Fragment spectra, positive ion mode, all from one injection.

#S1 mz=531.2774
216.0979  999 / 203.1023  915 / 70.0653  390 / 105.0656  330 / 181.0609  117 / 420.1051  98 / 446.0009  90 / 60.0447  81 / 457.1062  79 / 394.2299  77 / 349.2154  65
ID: C22H39N6O9+; most likely C22H38N6O9 as [M+H]+. No structure assigned. Likely class: Polypeptides. (p = 0.90). Retention time: 66 s.
Annotated peaks: m/z 394.2299 C15H32N5O7+ (loss of C7H7NO2); m/z 216.0979 C8H14N3O4+; m/z 203.1023 C8H15N2O4+; m/z 181.0609 C8H9N2O3+; m/z 105.0656 C3H9N2O2+; m/z 70.0653 C4H8N+; m/z 60.0447 C2H6NO+

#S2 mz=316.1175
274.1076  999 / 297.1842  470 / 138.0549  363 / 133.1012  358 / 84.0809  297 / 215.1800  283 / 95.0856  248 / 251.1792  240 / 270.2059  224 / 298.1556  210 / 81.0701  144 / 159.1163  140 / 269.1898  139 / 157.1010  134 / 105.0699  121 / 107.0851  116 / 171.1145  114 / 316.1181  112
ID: C17H18NO5+; most likely C17H17NO5 as [M+H]+. No structure assigned. A better scan would help confirm this. (p = 0.72). Retention time: 201 s.
Annotated peaks: m/z 316.1181 C17H18NO5+ precursor; m/z 274.1076 C15H16NO4+ (loss of C2H2O); m/z 159.1163 C12H15+ (loss of C5H3NO5); m/z 157.1010 C12H13+ (loss of C5H5NO5); m/z 138.0549 C7H8NO2+ (loss of C10H10O3); m/z 133.1012 C10H13+ (loss of C7H5NO5); m/z 107.0851 C8H11+; m/z 105.0699 C8H9+; m/z 95.0856 C7H11+; m/z 84.0809 C5H10N+; m/z 81.0701 C6H9+

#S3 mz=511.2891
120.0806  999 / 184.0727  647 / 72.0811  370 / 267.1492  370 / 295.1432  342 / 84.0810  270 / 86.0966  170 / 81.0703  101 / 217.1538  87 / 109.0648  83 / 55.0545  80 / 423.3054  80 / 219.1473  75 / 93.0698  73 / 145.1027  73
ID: Fragments with one fitting formula: 120.0806 C8H10N+, 109.0648 C7H9O+, 93.0698 C7H9+, 86.0966 C5H12N+, 84.0810 C5H10N+, 81.0703 C6H9+, 72.0811 C4H10N+, 55.0545 C4H7+. Retention time: 261 s.

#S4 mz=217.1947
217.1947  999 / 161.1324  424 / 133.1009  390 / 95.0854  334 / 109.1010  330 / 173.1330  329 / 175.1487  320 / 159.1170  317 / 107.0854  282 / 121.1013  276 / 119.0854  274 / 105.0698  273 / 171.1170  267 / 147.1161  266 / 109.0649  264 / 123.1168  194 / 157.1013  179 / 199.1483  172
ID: Composition C16H25+; not identified further. A better scan would help confirm this. (p = 0.98). Retention time: 382 s.
Annotated peaks: m/z 217.1947 C16H25+ precursor; m/z 175.1487 C13H19+ (loss of C3H6); m/z 173.1330 C13H17+ (loss of C3H8); m/z 161.1324 C12H17+ (loss of C4H8); m/z 159.1170 C12H15+ (loss of C4H10); m/z 147.1161 C11H15+ (loss of C5H10); m/z 133.1009 C10H13+ (loss of C6H12); m/z 123.1168 C9H15+ (loss of C7H10); m/z 121.1013 C9H13+ (loss of C7H12); m/z 119.0854 C9H11+ (loss of C7H14); m/z 109.1010 C8H13+ (loss of C8H12); m/z 107.0854 C8H11+ (loss of C8H14); m/z 105.0698 C8H9+ (loss of C8H16); m/z 95.0854 C7H11+ (loss of C9H14)

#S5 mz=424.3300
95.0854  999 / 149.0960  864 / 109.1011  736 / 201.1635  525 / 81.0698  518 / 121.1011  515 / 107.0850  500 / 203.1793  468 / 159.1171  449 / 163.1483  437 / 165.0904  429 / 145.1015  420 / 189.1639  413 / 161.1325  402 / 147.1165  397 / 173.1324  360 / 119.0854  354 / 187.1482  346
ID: Tentative composition C29H43O2+. The selected precursor is its M+1 isotope peak. (p = 0.88). Retention time: 399 s.

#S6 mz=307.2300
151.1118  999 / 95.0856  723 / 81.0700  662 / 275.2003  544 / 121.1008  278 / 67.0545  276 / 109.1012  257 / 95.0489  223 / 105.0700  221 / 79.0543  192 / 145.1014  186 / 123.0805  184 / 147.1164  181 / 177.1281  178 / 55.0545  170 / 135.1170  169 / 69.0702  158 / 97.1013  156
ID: Candidate ion formulas, none certain: C16H35O3S+ (89% of fragment height). The first would be C16H34O3S as [M+H]+. Under C16H35O3S+: peaks explained: 151.1118 C10H15O+, 147.1164 C11H15+, 135.1170 C10H15+, 123.0805 C8H11O+, 121.1008 C9H13+, 109.1012 C8H13+, 105.0700 C8H9+, 97.1013 C7H13+, 95.0856 C7H11+, 95.0489 C6H7O+, 81.0700 C6H9+, 79.0543 C6H7+, 69.0702 C5H9+, 67.0545 C5H7+, 55.0545 C4H7+. Retention time: 412 s.

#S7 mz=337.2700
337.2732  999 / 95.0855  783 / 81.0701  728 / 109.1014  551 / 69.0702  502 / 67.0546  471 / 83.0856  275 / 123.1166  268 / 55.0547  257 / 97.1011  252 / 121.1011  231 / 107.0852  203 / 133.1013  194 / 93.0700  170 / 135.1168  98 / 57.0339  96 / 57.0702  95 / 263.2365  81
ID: Fragments with one fitting formula: 135.1168 C10H15+, 133.1013 C10H13+, 123.1166 C9H15+, 121.1011 C9H13+, 109.1014 C8H13+, 107.0852 C8H11+, 97.1011 C7H13+, 95.0855 C7H11+, 93.0700 C7H9+, 83.0856 C6H11+, 81.0701 C6H9+, 69.0702 C5H9+, 67.0546 C5H7+, 57.0702 C4H9+, 57.0339 C3H5O+, 55.0547 C4H7+. Retention time: 440 s.

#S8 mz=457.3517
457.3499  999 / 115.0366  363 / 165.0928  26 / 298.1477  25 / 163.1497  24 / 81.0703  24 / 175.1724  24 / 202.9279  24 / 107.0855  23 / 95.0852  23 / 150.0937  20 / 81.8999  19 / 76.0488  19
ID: Fragments with one fitting formula: 107.0855 C8H11+, 95.0852 C7H11+, 81.0703 C6H9+. Retention time: 456 s.

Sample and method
Organism or sample type: Mus musculus
MS platform: Q Exactive
Study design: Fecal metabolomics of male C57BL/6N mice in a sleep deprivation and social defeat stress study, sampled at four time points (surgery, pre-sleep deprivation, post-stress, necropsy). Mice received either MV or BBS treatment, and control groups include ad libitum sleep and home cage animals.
Time: post stress
Strain: C57BL/6N
Sleep: ad libitum
Extract: methanol-water (1:1)
Method: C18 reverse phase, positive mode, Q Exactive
Treatment: BBS (control)
Latitude and longitude as deposited: 42.06 N, 87.67 W
Material: stool
Data set: ONR Primary - Stool
Keywords: sleep, GNPS, ONR, Stool, Metabolomics
Accession: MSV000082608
